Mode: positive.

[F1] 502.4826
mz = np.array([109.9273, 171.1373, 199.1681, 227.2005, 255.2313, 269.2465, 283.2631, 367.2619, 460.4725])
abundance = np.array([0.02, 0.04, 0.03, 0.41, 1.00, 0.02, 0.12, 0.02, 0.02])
No formula scored well. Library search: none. Elutes at 9.0 min.

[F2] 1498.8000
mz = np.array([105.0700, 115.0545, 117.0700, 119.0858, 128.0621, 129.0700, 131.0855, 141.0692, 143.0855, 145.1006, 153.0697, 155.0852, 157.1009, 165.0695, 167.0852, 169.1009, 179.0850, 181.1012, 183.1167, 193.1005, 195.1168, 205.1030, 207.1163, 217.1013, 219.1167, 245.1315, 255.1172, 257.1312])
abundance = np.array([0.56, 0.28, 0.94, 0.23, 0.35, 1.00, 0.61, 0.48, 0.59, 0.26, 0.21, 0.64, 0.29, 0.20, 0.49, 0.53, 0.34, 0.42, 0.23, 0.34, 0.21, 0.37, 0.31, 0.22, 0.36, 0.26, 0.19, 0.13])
By mass alone: 169.1009 C13H13+, 157.1009 C12H13+, 155.0852 C12H11+, 145.1006 C11H13+, 143.0855 C11H11+, 141.0692 C11H9+, 131.0855 C10H11+, 129.0700 C10H9+, 119.0858 C9H11+, 117.0700 C9H9+, 115.0545 C9H7+, 105.0700 C8H9+. No formula scored well. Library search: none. Elutes at 7.9 min.

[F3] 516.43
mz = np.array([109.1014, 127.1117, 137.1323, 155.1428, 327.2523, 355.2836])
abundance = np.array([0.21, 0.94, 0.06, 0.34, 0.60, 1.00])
By mass alone: 155.1428 C10H19O+, 137.1323 C10H17+, 127.1117 C8H15O+, 109.1014 C8H13+. No formula scored well. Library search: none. Elutes at 8.4 min.

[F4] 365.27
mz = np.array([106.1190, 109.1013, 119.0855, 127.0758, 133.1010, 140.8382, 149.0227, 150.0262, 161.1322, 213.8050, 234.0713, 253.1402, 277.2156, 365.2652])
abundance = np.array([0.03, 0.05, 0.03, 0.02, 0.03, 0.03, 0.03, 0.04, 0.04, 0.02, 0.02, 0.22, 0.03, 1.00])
By mass alone: 161.1322 C12H17+, 133.1010 C10H13+, 127.0758 C7H11O2+, 119.0855 C9H11+, 109.1013 C8H13+. No formula scored well. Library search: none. Elutes at 7.3 min.

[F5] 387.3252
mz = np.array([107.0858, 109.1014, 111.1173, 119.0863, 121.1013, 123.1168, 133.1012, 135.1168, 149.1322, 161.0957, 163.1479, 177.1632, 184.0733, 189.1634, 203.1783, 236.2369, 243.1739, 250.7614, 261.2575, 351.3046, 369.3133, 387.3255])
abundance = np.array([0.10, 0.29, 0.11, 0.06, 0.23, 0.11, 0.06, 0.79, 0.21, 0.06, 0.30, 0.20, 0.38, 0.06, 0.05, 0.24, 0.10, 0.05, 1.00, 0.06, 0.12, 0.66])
By mass alone: 163.1479 C12H19+, 149.1322 C11H17+, 135.1168 C10H15+, 133.1012 C10H13+, 123.1168 C9H15+, 111.1173 C8H15+, 109.1014 C8H13+, 107.0858 C8H11+. No formula scored well. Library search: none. Elutes at 7.5 min.

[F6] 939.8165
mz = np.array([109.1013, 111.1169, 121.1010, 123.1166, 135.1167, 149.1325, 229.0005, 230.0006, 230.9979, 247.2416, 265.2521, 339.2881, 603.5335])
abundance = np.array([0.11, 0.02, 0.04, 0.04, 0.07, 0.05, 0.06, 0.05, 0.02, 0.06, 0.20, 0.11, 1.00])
By mass alone: 135.1167 C10H15+, 109.1013 C8H13+. No formula scored well. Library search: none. Elutes at 9.6 min.

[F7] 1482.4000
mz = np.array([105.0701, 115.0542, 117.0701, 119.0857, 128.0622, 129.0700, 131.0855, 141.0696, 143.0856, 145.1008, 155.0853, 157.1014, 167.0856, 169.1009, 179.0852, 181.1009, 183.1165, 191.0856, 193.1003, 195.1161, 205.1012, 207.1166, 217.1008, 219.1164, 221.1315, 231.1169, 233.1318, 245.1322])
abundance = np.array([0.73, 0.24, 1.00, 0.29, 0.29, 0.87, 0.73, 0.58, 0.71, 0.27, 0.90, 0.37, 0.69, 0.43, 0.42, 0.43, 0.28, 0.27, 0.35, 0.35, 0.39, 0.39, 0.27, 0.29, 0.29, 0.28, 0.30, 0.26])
By mass alone: 169.1009 C13H13+, 157.1014 C12H13+, 155.0853 C12H11+, 145.1008 C11H13+, 143.0856 C11H11+, 141.0696 C11H9+, 131.0855 C10H11+, 129.0700 C10H9+, 119.0857 C9H11+, 117.0701 C9H9+, 115.0542 C9H7+, 105.0701 C8H9+. No formula scored well. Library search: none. Elutes at 7.7 min.

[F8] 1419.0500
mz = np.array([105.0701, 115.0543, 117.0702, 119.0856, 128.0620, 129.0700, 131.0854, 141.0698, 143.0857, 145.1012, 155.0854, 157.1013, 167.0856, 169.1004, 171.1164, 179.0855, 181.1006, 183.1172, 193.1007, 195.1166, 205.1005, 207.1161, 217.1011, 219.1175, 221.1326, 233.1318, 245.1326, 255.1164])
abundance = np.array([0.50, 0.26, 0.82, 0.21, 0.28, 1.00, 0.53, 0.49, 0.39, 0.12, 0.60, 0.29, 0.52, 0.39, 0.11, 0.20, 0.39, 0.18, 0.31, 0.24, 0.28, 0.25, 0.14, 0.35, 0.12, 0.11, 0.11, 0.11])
By mass alone: 171.1164 C13H15+, 169.1004 C13H13+, 157.1013 C12H13+, 155.0854 C12H11+, 145.1012 C11H13+, 143.0857 C11H11+, 141.0698 C11H9+, 131.0854 C10H11+, 129.0700 C10H9+, 119.0856 C9H11+, 117.0702 C9H9+, 115.0543 C9H7+, 105.0701 C8H9+. No formula scored well. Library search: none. Elutes at 7.8 min.

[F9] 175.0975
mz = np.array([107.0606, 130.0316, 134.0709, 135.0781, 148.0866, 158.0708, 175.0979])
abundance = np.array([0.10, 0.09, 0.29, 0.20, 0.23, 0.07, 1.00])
By mass alone: 158.0708 C9H8N3+, 148.0866 C8H10N3+, 134.0709 C7H8N3+, 107.0606 C6H7N2+. No formula scored well. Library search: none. Elutes at 11.4 min.

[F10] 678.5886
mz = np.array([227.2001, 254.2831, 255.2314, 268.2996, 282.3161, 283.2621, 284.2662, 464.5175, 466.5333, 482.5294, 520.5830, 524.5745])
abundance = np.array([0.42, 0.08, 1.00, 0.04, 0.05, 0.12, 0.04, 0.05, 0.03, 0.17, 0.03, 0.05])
No formula scored well. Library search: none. Elutes at 8.7 min.

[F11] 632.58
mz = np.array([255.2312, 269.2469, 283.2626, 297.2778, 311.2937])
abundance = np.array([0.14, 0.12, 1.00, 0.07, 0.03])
No formula scored well. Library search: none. Elutes at 9.3 min.

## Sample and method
Listed for the study as a whole: Homo sapiens, Felis catus
Instrument: qExactive
Method: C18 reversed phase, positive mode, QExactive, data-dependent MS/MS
Extract: 70% methanol swab extract
Study: Fermentation Festival Samples GNPS
